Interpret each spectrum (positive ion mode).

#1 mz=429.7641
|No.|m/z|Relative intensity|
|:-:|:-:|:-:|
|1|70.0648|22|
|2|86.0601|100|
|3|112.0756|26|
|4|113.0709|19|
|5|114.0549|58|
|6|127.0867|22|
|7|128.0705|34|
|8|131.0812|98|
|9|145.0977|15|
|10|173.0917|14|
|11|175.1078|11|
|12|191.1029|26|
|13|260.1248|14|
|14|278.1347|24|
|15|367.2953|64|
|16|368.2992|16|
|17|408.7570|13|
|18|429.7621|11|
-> By mass alone: 173.0917 C7H13N2O3+, 131.0812 C5H11N2O2+, 128.0705 C6H10NO2+, 127.0867 C6H11N2O+, 114.0549 C5H8NO2+, 113.0709 C5H9N2O+, 112.0756 C6H10NO+, 86.0601 C4H8NO+, 70.0648 C4H8N+. Often a marker: 70.0648 (proline immonium); isomers are possible. It comes off at 11.6 min.

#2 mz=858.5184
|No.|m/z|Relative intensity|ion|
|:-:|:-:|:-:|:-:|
|1|86.0598|27|C4H8NO+|
|2|112.0757|9|C6H10NO+|
|3|113.0704|8|C5H9N2O+|
|4|114.0548|19|C5H8NO2+|
|5|127.0866|11|C6H11N2O+|
|6|128.0704|30|C6H10NO2+|
|7|131.0813|49|C5H11N2O2+|
|8|145.0974|23|C6H13N2O2+|
|9|173.0920|9|C7H13N2O3+|
|10|191.1020|25|C7H15N2O4+|
|11|232.1293|13|C9H18N3O4+|
|12|260.1239|29|C10H18N3O5+|
|13|278.1347|49||
|14|367.2955|83|C21H39N2O3+|
|15|368.2993|17||
|16|432.2090|10||
|17|450.2198|27||
|18|858.5164|100|C40H72N7O13+ precursor|
-> Ion C40H72N7O13+, likely [M+H]+ of C40H71N7O13; structure open. It comes off at 11.6 min.
Chance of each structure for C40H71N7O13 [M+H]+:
  CCCCCCC=CCCCCCCCC(=O)NC(CCCN(O)C(C)=O)C(=O)NC(CCCN(O)C(C)=O)C(=O)NC(CO)C(=O)NC(CCCN(O)C(C)=O)C(=O)O (in silico) (0.21)
  not listed (0.79)

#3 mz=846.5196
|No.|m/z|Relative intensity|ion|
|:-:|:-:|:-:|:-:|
|1|86.0597|33|C4H8NO+|
|2|113.0710|9|C5H9N2O+|
|3|114.0548|24|C5H8NO2+|
|4|127.0861|14|C6H11N2O+|
|5|128.0704|30|C6H10NO2+|
|6|131.0814|58|C5H11N2O2+|
|7|145.0968|25|C6H13N2O2+|
|8|173.0919|11|C7H13N2O3+|
|9|191.1028|30||
|10|232.1292|13|C9H18N3O4+|
|11|260.1240|32|C10H18N3O5+|
|12|278.1349|53||
|13|279.1379|7||
|14|355.2954|93|C20H39N2O3+|
|15|356.2985|19||
|16|432.2096|8|C17H30N5O8+|
|17|450.2200|27||
|18|846.5157|100|C39H72N7O13+ precursor|
-> Ion C39H72N7O13+, likely [M+H]+ of C39H71N7O13; structure open. Class: Carboxylic acids and derivatives. It comes off at 11.7 min.
Chance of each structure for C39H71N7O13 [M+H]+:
  CCCCCCCCCCCCCCC(=O)NC(CCCN(O)C(C)=O)C(=O)NC(CCCN(O)C(C)=O)C(=O)NC(CO)C(=O)NC(CCCN(O)C(C)=O)C(=O)O (in silico) (0.11)
  CC(=O)N(O)CCCC(NC(=O)C(CO)NC(=O)C(CCCN(O)C(C)=O)NC(=O)C(CCCN(O)C(C)=O)NC(=O)CCCCCCCCCCCC(C)C)C(=O)O (in silico) (0.06)
  CCC(C)CCCCCCCCCCC(=O)NC(CCCN(O)C(C)=O)C(=O)NC(CCCN(O)C(C)=O)C(=O)NC(CO)C(=O)NC(CCCN(O)C(C)=O)C(=O)O (in silico) (0.03)
  not listed (0.80)

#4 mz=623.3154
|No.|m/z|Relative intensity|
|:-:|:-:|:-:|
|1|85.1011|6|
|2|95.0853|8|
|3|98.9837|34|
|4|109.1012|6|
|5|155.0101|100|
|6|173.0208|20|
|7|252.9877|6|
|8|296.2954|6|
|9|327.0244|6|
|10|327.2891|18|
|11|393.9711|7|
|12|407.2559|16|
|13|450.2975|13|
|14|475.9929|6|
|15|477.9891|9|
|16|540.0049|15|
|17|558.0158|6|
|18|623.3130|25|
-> By mass alone: 109.1012 C8H13+, 95.0853 C7H11+, 85.1011 C6H13+. It comes off at 11.7 min.

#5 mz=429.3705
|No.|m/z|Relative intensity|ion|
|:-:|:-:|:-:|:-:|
|1|70.0643|17|C4H8N+|
|2|71.0488|6|C4H7O+|
|3|83.0855|4|C6H11+|
|4|86.0601|16|C4H8NO+|
|5|88.0755|4|C4H10NO+|
|6|97.1012|4|C7H13+|
|7|112.0758|10|C6H10NO+|
|8|113.0711|4|C5H9N2O+|
|9|114.0549|14|C5H8NO2+|
|10|116.0703|49|C5H10NO2+|
|11|128.0710|6|C6H10NO2+|
|12|131.0813|16|C5H11N2O2+|
|13|158.0818|10|C7H12NO3+|
|14|191.1015|5|C7H15N2O4+|
|15|352.2857|5|C21H38NO3+ loss of C3H11NO|
|16|367.2939|7|C21H39N2O3+ loss of C3H10O|
|17|370.2934|6|C21H40NO4+ loss of C3H9N|
|18|429.3683|100|C24H49N2O4+ precursor|
-> Ion formula probably C24H49N2O4+. A better scan would help confirm this. It comes off at 11.7 min.

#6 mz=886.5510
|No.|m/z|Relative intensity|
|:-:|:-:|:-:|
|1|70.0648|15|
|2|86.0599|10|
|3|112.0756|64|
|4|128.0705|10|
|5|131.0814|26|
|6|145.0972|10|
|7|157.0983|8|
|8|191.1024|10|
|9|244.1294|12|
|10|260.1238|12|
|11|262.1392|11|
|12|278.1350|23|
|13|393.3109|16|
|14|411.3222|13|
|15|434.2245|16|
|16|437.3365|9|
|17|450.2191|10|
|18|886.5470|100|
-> By mass alone: 145.0972 C6H13N2O2+, 131.0814 C5H11N2O2+, 128.0705 C6H10NO2+, 112.0756 C6H10NO+, 86.0599 C4H8NO+, 70.0648 C4H8N+. Often a marker: 70.0648 (proline immonium); isomers are possible. It comes off at 11.8 min.

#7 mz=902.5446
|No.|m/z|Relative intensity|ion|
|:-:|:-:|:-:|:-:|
|1|86.0598|27|C4H8NO+|
|2|127.0865|11|C6H11N2O+|
|3|128.0704|28|C6H10NO2+|
|4|131.0813|59|C5H11N2O2+|
|5|145.0971|23|C6H13N2O2+|
|6|173.0918|15|C7H13N2O3+|
|7|191.1026|27|C7H15N2O4+|
|8|232.1292|13|C9H18N3O4+|
|9|260.1240|36|C10H18N3O5+|
|10|278.1345|62|C10H20N3O6+|
|11|393.3110|56|C23H41N2O3+|
|12|394.3145|13||
|13|411.3219|49||
|14|412.3253|12||
|15|432.2090|17||
|16|450.2192|42||
|17|453.3327|15||
|18|902.5426|100|C42H76N7O14+ precursor|
-> Ion C42H76N7O14+, likely [M+H]+ of C42H75N7O14; structure open. It comes off at 11.9 min.
Chance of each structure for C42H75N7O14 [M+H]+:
  CCCCCCC=CCCCCCCCC(O)CC(=O)NC(CCCN(O)C(C)=O)C(=O)NC(CCCN(O)C(C)=O)C(=O)NC(CO)C(=O)NC(CCCN(O)C(C)=O)C(=O)O (in silico) (0.11)
  not listed (0.89)

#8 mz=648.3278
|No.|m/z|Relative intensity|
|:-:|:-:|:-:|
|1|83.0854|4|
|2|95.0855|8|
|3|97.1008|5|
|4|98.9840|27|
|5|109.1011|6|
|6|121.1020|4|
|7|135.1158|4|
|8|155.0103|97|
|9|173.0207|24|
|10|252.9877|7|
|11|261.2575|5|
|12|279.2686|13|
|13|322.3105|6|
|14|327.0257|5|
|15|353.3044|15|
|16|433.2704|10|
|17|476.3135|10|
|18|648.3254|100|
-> By mass alone: 109.1011 C8H13+, 97.1008 C7H13+, 95.0855 C7H11+. It comes off at 11.9 min.

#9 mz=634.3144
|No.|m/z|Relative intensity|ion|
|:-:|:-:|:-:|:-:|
|1|81.0694|5|C6H9+|
|2|95.0856|10|C7H11+|
|3|98.9840|20|H4O4P+|
|4|109.1011|6|C8H13+|
|5|155.0099|43|C3H8O5P+|
|6|173.0211|18|C3H10O6P+|
|7|216.0632|7|C5H15NO6P+|
|8|234.9764|20|C3H9O8P2+|
|9|252.9859|9||
|10|291.0029|7|C6H13O9P2+|
|11|339.2901|100|C21H39O3+|
|12|340.2928|14||
|13|634.3104|85|C26H54NO12P2+ precursor|
-> Ion formula probably C26H54NO12P2+. It comes off at 12.0 min.

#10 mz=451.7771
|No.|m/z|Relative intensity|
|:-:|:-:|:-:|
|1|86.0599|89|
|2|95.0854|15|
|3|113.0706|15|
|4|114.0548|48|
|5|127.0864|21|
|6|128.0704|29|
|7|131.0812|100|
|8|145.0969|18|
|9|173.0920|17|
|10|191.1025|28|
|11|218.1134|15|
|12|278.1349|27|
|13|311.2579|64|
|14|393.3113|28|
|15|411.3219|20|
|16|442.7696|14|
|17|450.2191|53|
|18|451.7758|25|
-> By mass alone: 173.0920 C7H13N2O3+, 145.0969 C6H13N2O2+, 131.0812 C5H11N2O2+, 128.0704 C6H10NO2+, 127.0864 C6H11N2O+, 114.0548 C5H8NO2+, 113.0706 C5H9N2O+, 95.0854 C7H11+, 86.0599 C4H8NO+. It comes off at 12.0 min.

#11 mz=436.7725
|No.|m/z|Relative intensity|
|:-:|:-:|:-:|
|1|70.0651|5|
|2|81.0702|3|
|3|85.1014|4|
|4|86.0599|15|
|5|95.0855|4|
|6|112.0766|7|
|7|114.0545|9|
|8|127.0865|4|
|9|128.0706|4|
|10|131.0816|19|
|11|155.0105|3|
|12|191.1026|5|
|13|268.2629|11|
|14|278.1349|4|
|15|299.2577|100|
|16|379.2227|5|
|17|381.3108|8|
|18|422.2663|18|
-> By mass alone: 131.0816 C5H11N2O2+, 114.0545 C5H8NO2+, 86.0599 C4H8NO+, 70.0651 C4H8N+. It comes off at 12.1 min.

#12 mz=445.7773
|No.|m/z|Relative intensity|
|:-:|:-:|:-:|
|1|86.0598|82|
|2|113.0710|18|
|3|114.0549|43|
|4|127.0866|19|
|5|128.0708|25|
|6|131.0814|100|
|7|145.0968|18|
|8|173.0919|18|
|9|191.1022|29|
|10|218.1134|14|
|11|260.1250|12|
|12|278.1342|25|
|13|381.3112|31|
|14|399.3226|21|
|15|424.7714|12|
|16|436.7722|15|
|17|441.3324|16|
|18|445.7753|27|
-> By mass alone: 173.0919 C7H13N2O3+, 145.0968 C6H13N2O2+, 131.0814 C5H11N2O2+, 128.0708 C6H10NO2+, 127.0866 C6H11N2O+, 114.0549 C5H8NO2+, 113.0710 C5H9N2O+, 86.0598 C4H8NO+. It comes off at 12.1 min.

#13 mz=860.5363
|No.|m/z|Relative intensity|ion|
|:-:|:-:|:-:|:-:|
|1|86.0600|26|C4H8NO+|
|2|113.0708|7|C5H9N2O+|
|3|114.0552|20|C5H8NO2+|
|4|127.0867|10|C6H11N2O+|
|5|128.0705|25|C6H10NO2+|
|6|131.0816|39|C5H11N2O2+|
|7|145.0972|18|C6H13N2O2+|
|8|191.1032|24||
|9|232.1298|11||
|10|260.1251|24|C11H14N7O+|
|11|278.1350|45||
|12|367.2957|7|C21H39N2O3+|
|13|369.3113|65|C21H41N2O3+|
|14|370.3145|15||
|15|432.2094|9|C17H30N5O8+|
|16|450.2201|28||
|17|858.5164|9||
|18|860.5317|100|C40H74N7O13+ precursor|
-> Ion C40H74N7O13+, likely [M+H]+ of C40H73N7O13; structure open. It comes off at 12.2 min.
Chance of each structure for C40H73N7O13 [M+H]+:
  CCCCCCCCCCCCCCCC(=O)NC(CCCN(O)C(C)=O)C(=O)NC(CCCN(O)C(C)=O)C(=O)NC(CO)C(=O)NC(CCCN(O)C(C)=O)C(=O)O (in silico) (0.20)
  not listed (0.80)

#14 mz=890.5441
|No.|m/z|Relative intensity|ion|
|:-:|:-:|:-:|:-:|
|1|86.0598|20|C4H8NO+|
|2|127.0866|10|C6H11N2O+|
|3|128.0706|23|C6H10NO2+|
|4|131.0813|41|C5H11N2O2+|
|5|145.0971|17|C6H13N2O2+|
|6|173.0921|12|C7H13N2O3+|
|7|191.1025|21|C7H15N2O4+|
|8|232.1291|8|C9H18N3O4+|
|9|260.1241|26|C10H18N3O5+|
|10|278.1347|44||
|11|381.3110|41|C22H41N2O3+|
|12|382.3139|10||
|13|399.3223|30||
|14|400.3248|8||
|15|432.2094|11|C17H30N5O8+|
|16|441.3317|10||
|17|450.2196|26||
|18|890.5413|100|C41H76N7O14+ precursor|
-> Ion C41H76N7O14+, likely [M+H]+ of C41H75N7O14; structure open. It comes off at 12.2 min.
Chance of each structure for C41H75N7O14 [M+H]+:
  CCCCCCCCCCCCCCC(O)CC(=O)NC(CCCN(O)C(C)=O)C(=O)NC(CCCN(O)C(C)=O)C(=O)NC(CO)C(=O)NC(CCCN(O)C(C)=O)C(=O)O (in silico) (0.14)
  not listed (0.86)

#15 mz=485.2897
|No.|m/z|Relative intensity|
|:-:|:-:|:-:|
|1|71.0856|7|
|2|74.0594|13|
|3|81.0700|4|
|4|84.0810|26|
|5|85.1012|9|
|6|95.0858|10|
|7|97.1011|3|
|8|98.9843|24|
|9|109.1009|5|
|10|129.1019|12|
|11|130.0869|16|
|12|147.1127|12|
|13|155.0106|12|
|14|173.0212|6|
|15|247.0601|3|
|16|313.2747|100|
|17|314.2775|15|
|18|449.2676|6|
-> By mass alone: 147.1127 C6H15N2O2+, 129.1019 C6H13N2O+, 109.1009 C8H13+, 95.0858 C7H11+, 85.1012 C6H13+, 84.0810 C5H10N+, 74.0594 C3H8NO+, 71.0856 C5H11+. Often a marker: 84.0810 (lysine or pipecolate immonium); isomers are possible. It comes off at 12.5 min.

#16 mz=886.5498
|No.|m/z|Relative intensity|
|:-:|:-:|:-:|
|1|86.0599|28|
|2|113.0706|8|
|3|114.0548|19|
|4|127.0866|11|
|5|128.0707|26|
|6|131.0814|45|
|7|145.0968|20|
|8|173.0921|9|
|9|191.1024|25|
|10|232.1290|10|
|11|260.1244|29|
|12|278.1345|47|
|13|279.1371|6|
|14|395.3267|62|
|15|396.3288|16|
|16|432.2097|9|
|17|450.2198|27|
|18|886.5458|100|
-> By mass alone: 173.0921 C7H13N2O3+, 145.0968 C6H13N2O2+, 131.0814 C5H11N2O2+, 128.0707 C6H10NO2+, 127.0866 C6H11N2O+, 114.0548 C5H8NO2+, 113.0706 C5H9N2O+, 86.0599 C4H8NO+. It comes off at 12.6 min.

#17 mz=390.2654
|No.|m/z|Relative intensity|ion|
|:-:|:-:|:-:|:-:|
|1|81.0704|4|C6H9+|
|2|83.0854|5|C6H11+|
|3|91.0544|8|C7H7+|
|4|93.0697|4|C7H9+|
|5|95.0856|5|C7H11+|
|6|109.1008|3||
|7|119.0498|17|C8H7O+|
|8|121.1015|5|C9H13+|
|9|123.0441|23|C7H7O2+|
|10|136.0759|100|C8H10NO+|
|11|137.0781|8||
|12|147.0438|11|C9H7O2+|
|13|155.0111|4||
|14|165.0545|40|C9H9O3+|
|15|182.0813|67|C9H12NO3+|
|16|183.0847|8||
|17|344.2568|4||
|18|390.2649|10|C23H36NO4+ precursor|
-> Tentatively the lipid FA 14:1 amide of tyrosine (C23H35NO4, [M+H]+). It comes off at 12.8 min.

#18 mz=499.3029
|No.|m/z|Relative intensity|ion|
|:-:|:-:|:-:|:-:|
|1|74.0609|3||
|2|81.0701|3||
|3|83.0857|4|C6H11+|
|4|84.0804|7||
|5|85.1011|5|C6H13+|
|6|95.0855|11|C7H11+|
|7|98.9843|16|H4O4P+|
|8|109.1019|6|C8H13+|
|9|129.1025|3||
|10|130.0864|3||
|11|147.1120|3||
|12|155.0105|11|C3H8O5P+|
|13|173.0213|5|C3H10O6P+|
|14|247.0580|3||
|15|327.2895|100|C20H39O3+ loss of C3H9O6P|
|16|328.2927|18||
|17|463.2809|7|C23H44O7P+ loss of 2 H2O|
-> Tentatively the lipid LPG 17:0 (C23H47O9P, [M+H]+). It comes off at 12.9 min.

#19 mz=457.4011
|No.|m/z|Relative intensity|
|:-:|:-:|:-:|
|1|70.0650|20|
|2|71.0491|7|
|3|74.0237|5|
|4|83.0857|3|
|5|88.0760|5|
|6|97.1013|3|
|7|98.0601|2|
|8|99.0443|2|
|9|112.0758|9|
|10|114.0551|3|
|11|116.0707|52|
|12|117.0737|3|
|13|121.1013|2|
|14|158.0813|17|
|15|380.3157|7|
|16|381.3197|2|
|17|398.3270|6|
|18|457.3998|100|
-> Tentative formulas, best first: C26H53N2O4+, score 0.66. Top candidate: [M+H]+ of C26H52N2O4. Under C26H53N2O4+: fragments: 398.3270 C23H44NO4+, 380.3157 C23H42NO3+, 158.0813 C7H12NO3+, 116.0707 C5H10NO2+, 114.0551 C5H8NO2+, 112.0758 C6H10NO+, 97.1013 C7H13+, 88.0760 C4H10NO+, 83.0857 C6H11+, 74.0237 C2H4NO2+, 71.0491 C4H7O+, 70.0650 C4H8N+. Neutral losses: C3H9N to 398.3270. It comes off at 13.0 min.

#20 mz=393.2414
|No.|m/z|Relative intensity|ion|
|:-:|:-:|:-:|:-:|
|1|71.0856|4|C5H11+|
|2|81.0699|4|C6H9+|
|3|83.0855|4|C6H11+|
|4|85.1008|4|C6H13+|
|5|95.0859|11|C7H11+|
|6|97.1013|3||
|7|98.9842|34|H4O4P+|
|8|109.1008|5|C8H13+|
|9|123.1170|4||
|10|155.0103|100|C3H8O5P+|
|11|156.0152|3||
|12|239.2371|22|C16H31O+ loss of C3H7O5P|
|13|240.2409|4||
|14|393.2401|7|C19H38O6P+ precursor|
-> Ion formula probably C19H38O6P+. It comes off at 13.2 min.
Chance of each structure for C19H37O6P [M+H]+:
  CPA(16:0/0:0), CCCCCCCCCCCCCCCC(=O)OCC1COP(=O)(O)O1 (0.44)
  not listed (0.56)

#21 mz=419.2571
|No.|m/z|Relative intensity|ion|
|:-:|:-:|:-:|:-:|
|1|81.0702|7|C6H9+|
|2|83.0856|5|C6H11+|
|3|93.0704|4||
|4|95.0854|13|C7H11+|
|5|97.1014|6|C7H13+|
|6|98.9841|25|H4O4P+|
|7|109.1013|4|C8H13+|
|8|121.1005|6|C9H13+|
|9|135.1161|4||
|10|155.0103|100|C3H8O5P+|
|11|156.0142|4||
|12|247.2425|6|C18H31+ loss of C3H9O6P|
|13|265.2524|29|C18H33O+ loss of C3H7O5P|
|14|266.2565|4||
-> Ion formula probably C21H40O6P+. It comes off at 13.4 min.

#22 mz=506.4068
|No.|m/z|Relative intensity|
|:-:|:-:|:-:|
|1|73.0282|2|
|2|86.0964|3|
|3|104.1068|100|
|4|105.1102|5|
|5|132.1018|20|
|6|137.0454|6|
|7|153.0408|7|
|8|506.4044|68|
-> Tentative formulas, best first: C27H56NO7+, score 0.55. By mass alone: 132.1018 C6H14NO2+, 104.1068 C5H14NO+. Often a marker: 104.1068 (choline); isomers are possible. It comes off at 13.5 min.

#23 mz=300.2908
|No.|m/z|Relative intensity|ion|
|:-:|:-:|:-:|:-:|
|1|67.0545|2|C5H7+|
|2|69.0690|2|C5H9+|
|3|71.0856|8|C5H11+|
|4|81.0698|9|C6H9+|
|5|83.0850|5|C6H11+|
|6|85.1012|8|C6H13+|
|7|95.0854|14|C7H11+|
|8|97.1013|3|C7H13+|
|9|109.1013|6|C8H13+ loss of C10H25NO2|
|10|123.1170|2|C9H15+ loss of C9H23NO2|
|11|239.2364|5|C16H31O+ loss of C2H7NO|
|12|282.2787|10|C18H36NO+ loss of H2O|
|13|283.2638|16|C18H35O2+ loss of NH3|
|14|284.2664|3||
|15|300.2899|100|C18H38NO2+ precursor|
-> Likely Palmitoylethanolamide, CCCCCCCCCCCCCCCC(=O)NCCO or a close isomer (C18H37NO2, [M+H]+). It comes off at 14.6 min.
Chance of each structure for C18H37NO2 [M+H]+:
  Palmitoylethanolamide, CCCCCCCCCCCCCCCC(=O)NCCO (0.75)
  2-aminoethyl hexadecanoate, CCCCCCCCCCCCCCCC(=O)OCCN (0.04)
  not listed (0.21)

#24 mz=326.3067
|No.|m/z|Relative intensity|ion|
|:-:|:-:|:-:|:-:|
|1|69.0699|4|C5H9+|
|2|81.0699|9|C6H9+|
|3|83.0855|15|C6H11+|
|4|93.0698|6|C7H9+|
|5|95.0858|12|C7H11+|
|6|97.1013|7|C7H13+|
|7|107.0856|4|C8H11+|
|8|109.1011|6|C8H13+|
|9|121.1014|3|C9H13+|
|10|308.2950|8|C20H38NO+ loss of H2O|
|11|309.2812|10||
|12|326.3054|100|C20H40NO2+ precursor|
-> Tentatively the lipid NAE 18:1 (C20H39NO2, [M+H]+). It comes off at 15.0 min.

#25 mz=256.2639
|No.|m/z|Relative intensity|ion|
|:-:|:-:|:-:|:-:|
|1|69.0698|4|C5H9+ loss of C11H25NO|
|2|81.0699|7|C6H9+ loss of C10H25NO|
|3|83.0852|8|C6H11+ loss of C10H23NO|
|4|88.0754|10|C4H10NO+ loss of C12H24|
|5|93.0699|5|C7H9+ loss of C9H25NO|
|6|95.0854|7|C7H11+ loss of C9H23NO|
|7|97.0647|5|C6H9O+ loss of C10H25N|
|8|97.1006|7|C7H13+ loss of C9H21NO|
|9|102.0910|6|C5H12NO+ loss of C11H22|
|10|107.0854|4|C8H11+ loss of C8H23NO|
|11|111.0797|4|C7H11O+ loss of C9H23N|
|12|121.1014|5|C9H13+ loss of C7H21NO|
|13|135.1166|6|C10H15+ loss of C6H19NO|
|14|139.1115|5|C9H15O+ loss of C7H19N|
|15|149.1329|5||
|16|219.2110|11||
|17|237.2211|8||
|18|256.2633|100|C16H34NO+ precursor|
-> Ion formula C16H34NO+; adduct and structure open. A better scan would help confirm this. It comes off at 15.5 min.

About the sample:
Organism: Vibrio coralliilyticus
MS platform: impact II
Material: bacterial culture from coral isolate
Extract: fresh (wet) material
Repository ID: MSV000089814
